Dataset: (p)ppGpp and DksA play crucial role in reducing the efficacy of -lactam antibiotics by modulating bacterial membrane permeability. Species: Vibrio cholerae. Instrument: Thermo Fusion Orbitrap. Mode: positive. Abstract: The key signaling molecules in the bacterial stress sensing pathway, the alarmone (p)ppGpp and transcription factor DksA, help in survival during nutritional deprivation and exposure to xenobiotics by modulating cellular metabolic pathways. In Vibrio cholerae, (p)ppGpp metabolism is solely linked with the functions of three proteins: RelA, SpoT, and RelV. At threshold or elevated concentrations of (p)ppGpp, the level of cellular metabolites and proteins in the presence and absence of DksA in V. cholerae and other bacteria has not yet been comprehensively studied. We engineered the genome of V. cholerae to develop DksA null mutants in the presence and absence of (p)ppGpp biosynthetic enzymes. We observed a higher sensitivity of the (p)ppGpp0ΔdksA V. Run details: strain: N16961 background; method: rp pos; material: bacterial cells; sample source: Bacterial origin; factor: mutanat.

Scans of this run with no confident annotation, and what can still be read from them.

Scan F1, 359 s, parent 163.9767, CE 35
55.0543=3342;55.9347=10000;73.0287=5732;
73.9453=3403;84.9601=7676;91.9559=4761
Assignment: Likely inorganic or metal-containing ion.

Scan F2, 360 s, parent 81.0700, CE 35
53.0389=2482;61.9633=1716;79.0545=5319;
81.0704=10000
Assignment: Composition C6H9+; not identified further. This scan alone may not settle the call.

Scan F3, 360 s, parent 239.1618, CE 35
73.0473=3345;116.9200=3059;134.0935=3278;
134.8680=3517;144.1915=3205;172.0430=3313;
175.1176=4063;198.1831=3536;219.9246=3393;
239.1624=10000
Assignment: Likely siloxane background ion. This scan alone may not settle the call. The spectrum may be mixed.

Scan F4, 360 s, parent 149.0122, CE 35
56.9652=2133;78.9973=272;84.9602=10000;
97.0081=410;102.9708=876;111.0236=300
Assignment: Probably not a sample metabolite as such: calcium adduct ion, CaC3H9O4+. The spectrum may be mixed.

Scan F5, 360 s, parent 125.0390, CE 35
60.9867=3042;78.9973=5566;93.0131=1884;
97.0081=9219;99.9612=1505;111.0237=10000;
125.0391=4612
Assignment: Probably not a sample metabolite as such: aluminium adduct ion, AlC2H10O4+.

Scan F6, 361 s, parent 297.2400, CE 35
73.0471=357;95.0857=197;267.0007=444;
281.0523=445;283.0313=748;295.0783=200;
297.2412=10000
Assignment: Composition C16H34NaO3+; not identified further. Another ion of the same compound would help confirm this.

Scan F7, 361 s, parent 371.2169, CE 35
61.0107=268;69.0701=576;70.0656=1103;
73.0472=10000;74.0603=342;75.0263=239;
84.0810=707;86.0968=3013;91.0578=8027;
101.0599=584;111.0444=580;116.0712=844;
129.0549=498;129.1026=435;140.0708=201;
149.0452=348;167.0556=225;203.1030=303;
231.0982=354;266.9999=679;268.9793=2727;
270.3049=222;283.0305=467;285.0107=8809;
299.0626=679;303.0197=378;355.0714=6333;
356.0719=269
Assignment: Likely siloxane background ion. The spectrum may be mixed.

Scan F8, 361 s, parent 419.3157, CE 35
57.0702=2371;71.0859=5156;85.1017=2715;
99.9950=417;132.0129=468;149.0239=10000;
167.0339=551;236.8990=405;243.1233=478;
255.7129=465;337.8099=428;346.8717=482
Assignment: Tentative formulas, best first: C26H43O4+ 0.88. If right, neutral C26H42O4, [M+H]+. Under C26H43O4+: fragment formulas: 167.0339 C8H7O4+, 149.0239 C8H5O3+, 85.1017 C6H13+, 71.0859 C5H11+, 57.0702 C4H9+. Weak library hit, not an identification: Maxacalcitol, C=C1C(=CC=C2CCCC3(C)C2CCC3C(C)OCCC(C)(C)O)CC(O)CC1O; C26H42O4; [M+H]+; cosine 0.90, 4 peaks.

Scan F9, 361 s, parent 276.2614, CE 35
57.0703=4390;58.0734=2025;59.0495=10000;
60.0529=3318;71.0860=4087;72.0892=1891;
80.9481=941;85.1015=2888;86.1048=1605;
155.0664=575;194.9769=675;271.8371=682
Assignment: Ion C16H35O3+, likely [M+H]+ of C16H34O3; structure open. The selected precursor is its M+1 isotope peak.

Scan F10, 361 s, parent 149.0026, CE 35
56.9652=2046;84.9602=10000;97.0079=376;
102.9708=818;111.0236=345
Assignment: Probably not a sample metabolite as such: calcium adduct ion, CaC5H5N2O+.

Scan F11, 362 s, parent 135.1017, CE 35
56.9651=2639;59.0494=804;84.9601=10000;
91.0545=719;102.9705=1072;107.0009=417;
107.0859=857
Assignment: Best ion formula, uncertain: C6H15O3+. Some main peaks are unassigned, so the spectrum may be mixed. The spectrum may be mixed.

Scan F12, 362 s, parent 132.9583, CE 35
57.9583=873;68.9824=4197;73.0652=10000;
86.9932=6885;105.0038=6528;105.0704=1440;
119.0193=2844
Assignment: No annotation. The spectrum may be mixed.

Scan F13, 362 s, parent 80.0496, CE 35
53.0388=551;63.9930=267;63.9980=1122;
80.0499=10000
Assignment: Composition C5H6N+; not identified further. This scan alone may not settle the call.

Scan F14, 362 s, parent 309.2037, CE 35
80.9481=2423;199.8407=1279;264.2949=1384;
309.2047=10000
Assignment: Composition C16H30NaO4+; not identified further. Another ion of the same compound would help confirm this.

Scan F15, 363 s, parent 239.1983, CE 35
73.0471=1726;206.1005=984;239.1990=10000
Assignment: Likely siloxane background ion. This scan alone may not settle the call.

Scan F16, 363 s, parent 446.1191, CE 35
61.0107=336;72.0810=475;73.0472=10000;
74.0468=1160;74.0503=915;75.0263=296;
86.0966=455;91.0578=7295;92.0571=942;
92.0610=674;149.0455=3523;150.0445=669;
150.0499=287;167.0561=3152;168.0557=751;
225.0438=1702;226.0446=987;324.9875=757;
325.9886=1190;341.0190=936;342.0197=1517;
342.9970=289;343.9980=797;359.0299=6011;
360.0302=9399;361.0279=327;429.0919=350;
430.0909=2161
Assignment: Likely siloxane background ion.

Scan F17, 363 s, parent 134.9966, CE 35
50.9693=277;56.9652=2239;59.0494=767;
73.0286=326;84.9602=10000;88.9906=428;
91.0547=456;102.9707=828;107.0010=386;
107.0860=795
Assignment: Probably not a sample metabolite as such: calcium adduct ion, CaC2H7O4+. The spectrum may be mixed.

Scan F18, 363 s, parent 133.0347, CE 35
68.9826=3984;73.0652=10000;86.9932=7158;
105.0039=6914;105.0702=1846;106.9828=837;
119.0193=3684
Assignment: Probably not a sample metabolite as such: magnesium adduct ion, MgC3H9O4+.

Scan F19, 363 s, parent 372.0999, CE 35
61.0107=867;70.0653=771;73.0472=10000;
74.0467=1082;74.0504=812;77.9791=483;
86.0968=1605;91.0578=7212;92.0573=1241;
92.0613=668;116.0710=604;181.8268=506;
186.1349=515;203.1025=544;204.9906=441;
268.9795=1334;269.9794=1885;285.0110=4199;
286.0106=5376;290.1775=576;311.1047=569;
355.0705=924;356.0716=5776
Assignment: Small ions: 116.0710 C5H10NO2+, 86.0968 C5H12N+, 70.0653 C4H8N+. Commonly read as 86.0968 (leucine or isoleucine immonium), though other structures fit.
